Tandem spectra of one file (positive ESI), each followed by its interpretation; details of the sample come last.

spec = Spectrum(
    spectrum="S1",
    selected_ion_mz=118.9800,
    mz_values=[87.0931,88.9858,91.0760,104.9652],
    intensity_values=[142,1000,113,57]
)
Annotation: Likely inorganic or metal-containing ion. This scan alone may not settle the call. (p = 0.78). tR 10.6 min.

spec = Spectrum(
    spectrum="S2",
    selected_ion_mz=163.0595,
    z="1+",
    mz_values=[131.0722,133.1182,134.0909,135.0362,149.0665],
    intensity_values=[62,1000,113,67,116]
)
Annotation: Ion formula probably C6H11O5+. This scan alone may not settle the call. Much of the strong signal is not assigned to this ion. tR 10.6 min.

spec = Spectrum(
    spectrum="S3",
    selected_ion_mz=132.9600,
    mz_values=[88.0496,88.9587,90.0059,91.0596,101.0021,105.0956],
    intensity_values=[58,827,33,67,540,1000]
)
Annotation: Likely inorganic or metal-containing ion. This scan alone may not settle the call. (p = 0.78). tR 10.6 min.

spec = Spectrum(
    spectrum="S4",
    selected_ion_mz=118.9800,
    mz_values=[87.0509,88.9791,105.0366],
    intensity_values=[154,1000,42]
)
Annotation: Likely inorganic or metal-containing ion. This scan alone may not settle the call. (p = 0.78). tR 10.6 min.

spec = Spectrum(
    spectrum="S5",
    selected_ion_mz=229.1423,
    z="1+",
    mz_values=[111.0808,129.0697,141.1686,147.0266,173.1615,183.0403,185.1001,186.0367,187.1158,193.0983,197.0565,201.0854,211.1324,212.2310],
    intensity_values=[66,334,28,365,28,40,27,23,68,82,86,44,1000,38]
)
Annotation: Ion formula probably C12H21O4+. This scan alone may not settle the call. (p = 0.72). tR 10.6 min.
Fragment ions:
- 111.0808 C7H11O+
- 129.0697 C10H9+
- 211.1324 C12H19O3+ (loss of H2O)

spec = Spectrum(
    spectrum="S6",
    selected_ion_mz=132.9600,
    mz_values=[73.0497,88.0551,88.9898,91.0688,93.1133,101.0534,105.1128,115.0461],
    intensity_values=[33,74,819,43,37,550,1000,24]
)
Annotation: Likely inorganic or metal-containing ion. This scan alone may not settle the call. (p = 0.78). tR 10.6 min.

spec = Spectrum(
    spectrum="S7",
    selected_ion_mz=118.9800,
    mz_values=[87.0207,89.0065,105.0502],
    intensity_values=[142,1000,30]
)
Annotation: Likely inorganic or metal-containing ion. This scan alone may not settle the call. (p = 0.78). tR 10.6 min.

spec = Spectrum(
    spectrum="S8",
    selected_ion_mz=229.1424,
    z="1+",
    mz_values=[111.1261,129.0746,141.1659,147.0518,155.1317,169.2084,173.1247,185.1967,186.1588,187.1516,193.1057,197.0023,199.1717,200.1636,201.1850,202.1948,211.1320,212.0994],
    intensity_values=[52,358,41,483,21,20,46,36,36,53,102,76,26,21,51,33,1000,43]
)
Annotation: Ion formula probably C12H21O4+. This scan alone may not settle the call. (p = 0.86). tR 10.6 min.
Fragment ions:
- 211.1320 C12H19O3+ (loss of H2O)

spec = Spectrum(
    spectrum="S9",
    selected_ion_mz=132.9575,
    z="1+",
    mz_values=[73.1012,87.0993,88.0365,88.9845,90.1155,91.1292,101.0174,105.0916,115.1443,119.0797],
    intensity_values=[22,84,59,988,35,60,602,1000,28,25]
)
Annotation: Likely inorganic or metal-containing ion. This scan alone may not settle the call. (p = 0.71). tR 10.6 min.

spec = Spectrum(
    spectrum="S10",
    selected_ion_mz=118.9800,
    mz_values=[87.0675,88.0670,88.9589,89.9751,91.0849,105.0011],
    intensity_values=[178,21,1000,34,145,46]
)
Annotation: Likely inorganic or metal-containing ion. This scan alone may not settle the call. (p = 0.78). tR 10.6 min.

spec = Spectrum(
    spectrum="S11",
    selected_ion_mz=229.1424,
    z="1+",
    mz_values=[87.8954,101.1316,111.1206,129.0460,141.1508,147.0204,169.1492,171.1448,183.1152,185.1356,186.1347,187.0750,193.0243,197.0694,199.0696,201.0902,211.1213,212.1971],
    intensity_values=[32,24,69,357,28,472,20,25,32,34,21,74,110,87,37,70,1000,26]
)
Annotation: Ion formula probably C12H21O4+. This scan alone may not settle the call. Much of the strong signal is not assigned to this ion. tR 10.6 min.

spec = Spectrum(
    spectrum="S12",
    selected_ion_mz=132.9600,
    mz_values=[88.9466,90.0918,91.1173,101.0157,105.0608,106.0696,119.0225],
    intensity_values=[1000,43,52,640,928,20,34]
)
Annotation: Likely inorganic or metal-containing ion. This scan alone may not settle the call. (p = 0.78). tR 10.7 min.

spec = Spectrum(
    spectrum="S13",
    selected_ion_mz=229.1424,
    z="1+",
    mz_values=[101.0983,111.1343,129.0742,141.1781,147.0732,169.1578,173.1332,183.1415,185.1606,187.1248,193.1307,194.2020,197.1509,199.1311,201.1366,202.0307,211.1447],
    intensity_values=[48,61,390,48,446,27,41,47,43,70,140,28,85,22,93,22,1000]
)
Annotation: Ion formula probably C12H21O4+. This scan alone may not settle the call. Much of the strong signal is not assigned to this ion. tR 10.7 min.

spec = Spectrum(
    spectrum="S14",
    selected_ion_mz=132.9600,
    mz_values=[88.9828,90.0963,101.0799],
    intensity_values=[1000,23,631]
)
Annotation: Likely inorganic or metal-containing ion. This scan alone may not settle the call. (p = 0.78). tR 10.7 min.

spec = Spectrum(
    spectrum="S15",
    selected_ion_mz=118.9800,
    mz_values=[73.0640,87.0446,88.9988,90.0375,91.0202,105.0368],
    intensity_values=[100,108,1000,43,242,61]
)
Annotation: Likely inorganic or metal-containing ion. This scan alone may not settle the call. (p = 0.78). tR 10.7 min.

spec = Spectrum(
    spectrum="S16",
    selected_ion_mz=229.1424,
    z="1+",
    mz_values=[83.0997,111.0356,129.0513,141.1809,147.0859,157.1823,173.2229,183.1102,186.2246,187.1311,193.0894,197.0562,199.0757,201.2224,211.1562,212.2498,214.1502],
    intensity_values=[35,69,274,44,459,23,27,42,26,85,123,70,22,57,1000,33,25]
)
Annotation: Ion formula probably C12H21O4+. This scan alone may not settle the call. Much of the strong signal is not assigned to this ion. tR 10.7 min.

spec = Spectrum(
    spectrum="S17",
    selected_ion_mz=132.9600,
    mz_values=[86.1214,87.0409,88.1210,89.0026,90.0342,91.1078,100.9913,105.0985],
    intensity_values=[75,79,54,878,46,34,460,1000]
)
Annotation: Likely inorganic or metal-containing ion. This scan alone may not settle the call. (p = 0.78). tR 10.7 min.

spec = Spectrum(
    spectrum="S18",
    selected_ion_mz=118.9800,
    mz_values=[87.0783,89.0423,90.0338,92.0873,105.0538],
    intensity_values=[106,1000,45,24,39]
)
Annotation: Likely inorganic or metal-containing ion. This scan alone may not settle the call. (p = 0.78). tR 10.7 min.

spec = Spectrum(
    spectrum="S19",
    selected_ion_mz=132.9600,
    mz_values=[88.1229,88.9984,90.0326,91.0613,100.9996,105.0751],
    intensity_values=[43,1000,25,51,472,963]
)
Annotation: Likely inorganic or metal-containing ion. This scan alone may not settle the call. (p = 0.78). tR 10.7 min.

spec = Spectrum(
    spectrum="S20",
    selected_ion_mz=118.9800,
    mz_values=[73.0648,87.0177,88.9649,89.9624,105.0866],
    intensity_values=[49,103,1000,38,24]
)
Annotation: Likely inorganic or metal-containing ion. This scan alone may not settle the call. (p = 0.78). tR 10.7 min.

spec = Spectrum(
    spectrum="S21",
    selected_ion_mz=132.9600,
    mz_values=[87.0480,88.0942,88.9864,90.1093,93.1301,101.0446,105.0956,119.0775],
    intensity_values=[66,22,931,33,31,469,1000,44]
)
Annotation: Likely inorganic or metal-containing ion. This scan alone may not settle the call. (p = 0.78). tR 10.7 min.

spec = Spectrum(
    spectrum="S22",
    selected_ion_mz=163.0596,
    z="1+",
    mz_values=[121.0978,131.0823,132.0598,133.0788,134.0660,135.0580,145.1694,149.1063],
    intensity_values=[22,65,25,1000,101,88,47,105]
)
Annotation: Ion formula probably C6H11O5+. This scan alone may not settle the call. Much of the strong signal is not assigned to this ion. tR 10.7 min.

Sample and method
Species: Homo sapiens
Acquired on: LTQ Orbitrap Velos (Thermo Scientific)
Preparation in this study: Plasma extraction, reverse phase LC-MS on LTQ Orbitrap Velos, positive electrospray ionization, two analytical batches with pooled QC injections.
Material: maternal plasma
Data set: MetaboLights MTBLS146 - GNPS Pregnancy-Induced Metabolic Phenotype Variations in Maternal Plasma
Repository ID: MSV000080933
